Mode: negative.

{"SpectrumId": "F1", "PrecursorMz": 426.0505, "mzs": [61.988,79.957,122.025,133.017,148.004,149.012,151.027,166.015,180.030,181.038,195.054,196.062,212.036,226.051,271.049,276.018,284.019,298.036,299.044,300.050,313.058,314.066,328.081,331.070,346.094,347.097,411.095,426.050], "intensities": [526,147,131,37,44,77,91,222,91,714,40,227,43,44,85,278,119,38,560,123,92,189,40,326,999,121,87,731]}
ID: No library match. Candidate ion formulas, none certain: C17H16NO10S- 0.27. Precursor loses SO3 to 346.094. Energy setting: 27.5.

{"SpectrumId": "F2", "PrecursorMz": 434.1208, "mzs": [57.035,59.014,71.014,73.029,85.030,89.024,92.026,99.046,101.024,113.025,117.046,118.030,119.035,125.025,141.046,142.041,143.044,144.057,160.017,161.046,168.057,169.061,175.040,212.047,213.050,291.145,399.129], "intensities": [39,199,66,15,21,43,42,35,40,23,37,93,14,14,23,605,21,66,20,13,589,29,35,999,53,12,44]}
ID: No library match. No formula scored well. Low-mass fragments fit 168.057 C10H6N3-, 144.057 C8H6N3-, 71.014 C3H3O2-, 59.014 C2H3O2-. Energy setting: 27.5.

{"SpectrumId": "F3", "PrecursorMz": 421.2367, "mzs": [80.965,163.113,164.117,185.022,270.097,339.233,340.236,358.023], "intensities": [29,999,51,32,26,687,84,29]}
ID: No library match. Candidate ion formulas, none certain: C19H37N2O6S- 0.22. Low-mass fragments fit 163.113 C11H15O-. Energy setting: 27.5.

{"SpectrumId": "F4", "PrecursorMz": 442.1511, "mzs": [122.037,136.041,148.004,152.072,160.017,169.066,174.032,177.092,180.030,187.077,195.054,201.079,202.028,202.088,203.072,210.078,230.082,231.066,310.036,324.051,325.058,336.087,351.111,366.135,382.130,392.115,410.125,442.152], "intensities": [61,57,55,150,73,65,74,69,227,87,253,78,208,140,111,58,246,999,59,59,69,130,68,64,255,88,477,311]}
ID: Best ion formula, uncertain: C23H24NO8-. (p = 0.84). Energy setting: 27.5.
Peak formulas, by exact mass: 442.152: C23H24NO8- (precursor); 410.125: C22H20NO7- (CH4O lost); 392.115: C22H18NO6- (CH6O2 lost); 382.130: C21H20NO6- (C2H4O2 lost); 366.135: C21H20NO5- (C2H4O3 lost); 336.087: C19H14NO5- (C4H10O3 lost); 324.051: C17H10NO6- (C6H14O2 lost); 231.066: C13H11O4-; 230.082: C13H12NO3-; 210.078: C10H12NO4-; 203.072: C12H11O3-; 202.088: C12H12NO2-; 202.028: C11H6O4-•; 195.054: C9H9NO4-•; 187.077: C12H11O2-; 180.030: C8H6NO4-; 177.092: C11H13O2-; 169.066: C12H9O-; 152.072: C8H10NO2-; 136.041: C7H6NO2-

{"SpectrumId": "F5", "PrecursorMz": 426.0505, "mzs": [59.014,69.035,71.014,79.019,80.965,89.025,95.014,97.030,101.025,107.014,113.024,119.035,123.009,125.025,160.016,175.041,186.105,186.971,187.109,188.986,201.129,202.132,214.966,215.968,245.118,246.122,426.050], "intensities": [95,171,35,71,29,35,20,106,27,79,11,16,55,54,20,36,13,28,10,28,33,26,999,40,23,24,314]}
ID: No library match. No formula scored well. Low-mass fragments fit 125.025 C6H5O3-, 97.030 C5H5O2-, 79.019 C5H3O-, 69.035 C4H5O-, 59.014 C2H3O2-. Energy setting: 27.5.

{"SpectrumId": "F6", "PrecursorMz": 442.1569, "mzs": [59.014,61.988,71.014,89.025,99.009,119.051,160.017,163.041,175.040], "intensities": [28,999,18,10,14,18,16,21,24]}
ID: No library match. Candidate ion formulas, none certain: C16H28NO13- 0.73; C17H32NO8S2- 0.11. Energy setting: 27.5.

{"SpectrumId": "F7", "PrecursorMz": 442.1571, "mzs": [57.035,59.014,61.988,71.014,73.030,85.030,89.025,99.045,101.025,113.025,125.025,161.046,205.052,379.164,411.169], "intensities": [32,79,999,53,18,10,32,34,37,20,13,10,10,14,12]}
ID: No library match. Candidate ion formulas, none certain: C16H28NO13- 0.66; C17H32NO8S2- 0.10. If C16H28NO13-: fragment formulas: 71.014 C3H3O2-, 59.014 C2H3O2-. Energy setting: 27.5.

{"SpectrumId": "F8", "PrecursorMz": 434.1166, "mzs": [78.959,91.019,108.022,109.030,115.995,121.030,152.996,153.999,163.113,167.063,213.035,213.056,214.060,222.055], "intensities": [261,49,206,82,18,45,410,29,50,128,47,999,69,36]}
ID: [M-H]- of C25H22ClNO4; a weak lead is CC(C)C(C(=O)OC(C#N)c1cccc(Oc2ccc(O)cc2)c1)c1ccc(Cl)cc1 or something close to it. (p = 0.51). Energy setting: 27.5.
Peak formulas, by exact mass: 213.056: C13H9O3-; 167.063: C10H12Cl-; 163.113: C11H15O-; 152.996: C4H6ClO4-; 121.030: C7H5O2-; 109.030: C6H5O2-; 108.022: C3H7ClNO-; 78.959: CClO2-
Structure candidates for C25H22ClNO4 [M-H]-, most likely first: CC(C)C(C(=O)OC(C#N)c1cccc(Oc2ccc(O)cc2)c1)c1ccc(Cl)cc1, p=40%; CC(C)C(C(=O)OC(C#N)c1cccc(Oc2ccccc2O)c1)c1ccc(Cl)cc1, p=9%; other, p=51%

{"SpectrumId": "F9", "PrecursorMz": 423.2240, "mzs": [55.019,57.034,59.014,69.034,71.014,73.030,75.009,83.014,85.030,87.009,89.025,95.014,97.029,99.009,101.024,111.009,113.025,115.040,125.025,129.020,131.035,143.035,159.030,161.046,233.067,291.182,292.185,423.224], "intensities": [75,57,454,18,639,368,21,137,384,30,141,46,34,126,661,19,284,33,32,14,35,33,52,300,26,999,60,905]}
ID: [M-H]- of C19H36O10; a weak lead is CCCCCCCCOC1OC(COC2OCC(O)C(O)C2O)C(O)C(O)C1O or something close to it. (p = 0.70). Energy setting: 27.5.
Peak formulas, by exact mass: 423.224: C19H35O10- (precursor); 291.182: C14H27O6- (C5H8O4 lost); 161.046: C6H9O5-; 159.030: C6H7O5-; 113.025: C5H5O3-; 101.024: C4H5O3-; 99.009: C4H3O3-; 95.014: C5H3O2-; 89.025: C3H5O3-; 85.030: C4H5O2-; 83.014: C4H3O2-; 73.030: C3H5O2-; 71.014: C3H3O2-; 59.014: C2H3O2-; 57.034: C3H5O-; 55.019: C3H3O-

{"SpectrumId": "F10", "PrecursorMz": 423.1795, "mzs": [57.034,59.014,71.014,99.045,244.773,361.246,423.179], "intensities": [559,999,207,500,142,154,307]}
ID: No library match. Candidate ion formulas, none certain: C18H32O9P- 0.51; C25H27O6- 0.20. The first would be C18H33O9P as [M-H]-. If C18H32O9P-: main product ions: 99.045 C5H7O2-, 71.014 C3H3O2-, 59.014 C2H3O2-, 57.034 C3H5O-. Energy setting: 27.5.

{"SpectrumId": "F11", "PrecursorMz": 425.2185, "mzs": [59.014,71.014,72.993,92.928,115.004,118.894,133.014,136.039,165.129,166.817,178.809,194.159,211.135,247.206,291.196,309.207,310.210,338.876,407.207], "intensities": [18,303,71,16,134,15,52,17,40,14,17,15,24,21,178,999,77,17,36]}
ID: C22H33O8-; most likely C22H34O8 as [M-H]-. No structure assigned. (p = 0.86). Energy setting: 27.5.
Peak formulas, by exact mass: 309.207: C18H29O4- (C4H4O4 lost); 291.196: C18H27O3- (C4H6O5 lost); 165.129: C11H17O-; 133.014: C4H5O5-; 115.004: C4H3O4-; 72.993: C2HO3-; 71.014: C3H3O2-

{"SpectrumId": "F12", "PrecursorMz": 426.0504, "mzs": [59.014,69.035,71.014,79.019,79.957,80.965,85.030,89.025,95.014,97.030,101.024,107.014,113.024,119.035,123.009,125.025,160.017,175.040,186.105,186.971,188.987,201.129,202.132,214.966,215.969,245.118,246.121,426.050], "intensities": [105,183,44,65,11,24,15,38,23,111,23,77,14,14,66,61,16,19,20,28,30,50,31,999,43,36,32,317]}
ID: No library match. No formula scored well. Low-mass fragments fit 125.025 C6H5O3-, 97.030 C5H5O2-, 79.019 C5H3O-, 69.035 C4H5O-, 59.014 C2H3O2-. Energy setting: 27.5.

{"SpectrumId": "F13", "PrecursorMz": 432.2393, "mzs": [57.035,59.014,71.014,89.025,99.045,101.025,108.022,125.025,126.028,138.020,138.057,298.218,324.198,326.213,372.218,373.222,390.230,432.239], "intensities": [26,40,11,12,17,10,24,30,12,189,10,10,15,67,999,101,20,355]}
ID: Best ion formula, uncertain: C24H34NO6-. (p = 0.81). Energy setting: 27.5.
Peak formulas, by exact mass: 432.239: C24H34NO6- (precursor); 372.218: C22H30NO4- (C2H4O2 lost); 326.213: C21H28NO2- (C3H6O4 lost); 138.020: C6H4NO3-; 59.014: C2H3O2-

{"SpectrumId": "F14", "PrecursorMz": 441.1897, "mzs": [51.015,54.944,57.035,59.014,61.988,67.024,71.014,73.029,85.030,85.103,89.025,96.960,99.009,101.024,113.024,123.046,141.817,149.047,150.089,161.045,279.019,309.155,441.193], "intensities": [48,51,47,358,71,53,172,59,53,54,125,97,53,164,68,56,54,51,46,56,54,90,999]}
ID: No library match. No formula scored well. Low-mass fragments fit 149.047 C6H5N4O-, 113.024 C5H5O3-, 101.024 C4H5O3-, 99.009 C4H3O3-, 89.025 C3H5O3-, 85.030 C4H5O2-, 73.029 C3H5O2-, 71.014 C3H3O2-, 59.014 C2H3O2-, 57.035 C3H5O-. Energy setting: 27.5.

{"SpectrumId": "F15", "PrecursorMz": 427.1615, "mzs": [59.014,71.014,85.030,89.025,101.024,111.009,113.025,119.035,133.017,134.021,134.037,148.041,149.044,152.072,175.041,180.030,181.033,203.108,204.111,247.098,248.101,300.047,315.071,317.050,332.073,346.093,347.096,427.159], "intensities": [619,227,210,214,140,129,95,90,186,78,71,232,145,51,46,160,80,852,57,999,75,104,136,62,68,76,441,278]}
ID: C20H27O10-; most likely C20H28O10 as [M-H]-. No structure assigned. (p = 0.80). Energy setting: 27.5.
Peak formulas, by exact mass: 427.159: C20H27O10- (precursor); 247.098: C14H15O4- (C6H12O6 lost); 203.108: C13H15O2-; 175.041: C10H7O3-; 119.035: C4H7O4-; 113.025: C5H5O3-; 111.009: C5H3O3-; 101.024: C4H5O3-; 89.025: C3H5O3-; 85.030: C4H5O2-; 71.014: C3H3O2-; 59.014: C2H3O2-

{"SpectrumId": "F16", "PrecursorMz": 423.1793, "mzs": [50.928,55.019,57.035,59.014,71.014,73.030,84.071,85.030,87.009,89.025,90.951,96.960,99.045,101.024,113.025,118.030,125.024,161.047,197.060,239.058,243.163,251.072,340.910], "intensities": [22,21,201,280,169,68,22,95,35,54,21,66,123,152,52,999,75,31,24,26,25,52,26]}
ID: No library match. No formula scored well. Low-mass fragments fit 125.024 C6H5O3-, 113.025 C5H5O3-, 101.024 C4H5O3-, 99.045 C5H7O2-, 89.025 C3H5O3-, 85.030 C4H5O2-, 73.030 C3H5O2-, 71.014 C3H3O2-, 59.014 C2H3O2-, 57.035 C3H5O-. Energy setting: 27.5.

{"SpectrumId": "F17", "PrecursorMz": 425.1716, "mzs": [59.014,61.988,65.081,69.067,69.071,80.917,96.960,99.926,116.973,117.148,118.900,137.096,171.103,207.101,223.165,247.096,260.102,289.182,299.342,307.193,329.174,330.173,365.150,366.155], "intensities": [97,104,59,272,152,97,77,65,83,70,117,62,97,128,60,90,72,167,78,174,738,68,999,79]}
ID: Best ion formula, uncertain: C23H25N2O6-. Energy setting: 27.5.

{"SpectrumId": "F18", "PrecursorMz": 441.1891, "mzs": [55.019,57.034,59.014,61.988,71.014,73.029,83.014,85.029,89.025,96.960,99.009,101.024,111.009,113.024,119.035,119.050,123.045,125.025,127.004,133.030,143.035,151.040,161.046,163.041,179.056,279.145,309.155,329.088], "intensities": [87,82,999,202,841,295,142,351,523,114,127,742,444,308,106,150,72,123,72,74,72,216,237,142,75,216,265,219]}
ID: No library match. Candidate ion formulas, none certain: C18H34O10P- 0.82; C20H29N2O9- 0.14. If C18H34O10P-: fragment formulas: 279.145 C12H23O7-, 179.056 C6H11O6-, 163.041 C9H7O3-, 161.046 C6H9O5-, 151.040 C8H7O3-, 143.035 C6H7O4-, 133.030 C8H5O2-, 127.004 C5H3O4-, 125.025 C6H5O3-, 123.045 C7H7O2-, 119.050 C8H7O-, 119.035 C4H7O4-, 113.024 C5H5O3-, 111.009 C5H3O3-, 101.024 C4H5O3-, 99.009 C4H3O3-, 89.025 C3H5O3-, 85.029 C4H5O2-, 83.014 C4H3O2-, 73.029 C3H5O2-, 71.014 C3H3O2-, 59.014 C2H3O2-, 57.034 C3H5O-, 55.019 C3H3O-. Energy setting: 27.5.

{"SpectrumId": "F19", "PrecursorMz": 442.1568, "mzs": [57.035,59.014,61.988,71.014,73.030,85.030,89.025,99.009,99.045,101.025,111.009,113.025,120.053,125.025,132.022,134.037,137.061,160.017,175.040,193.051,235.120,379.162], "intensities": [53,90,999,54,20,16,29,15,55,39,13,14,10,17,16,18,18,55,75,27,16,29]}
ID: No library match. Candidate ion formulas, none certain: C16H28NO13- 0.88; C17H32NO8S2- 0.09. If C16H28NO13-: peaks explained: 175.040 C10H7O3-, 99.045 C5H7O2-, 71.014 C3H3O2-, 59.014 C2H3O2-, 57.035 C3H5O-. Energy setting: 27.5.

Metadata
Source given for the study: Aconitum carmichaelii
Mass spectrometer: Q Exactive
Study: Reference metabolome of Aconitum carmichaelii, several tissues, redundant spectra removed
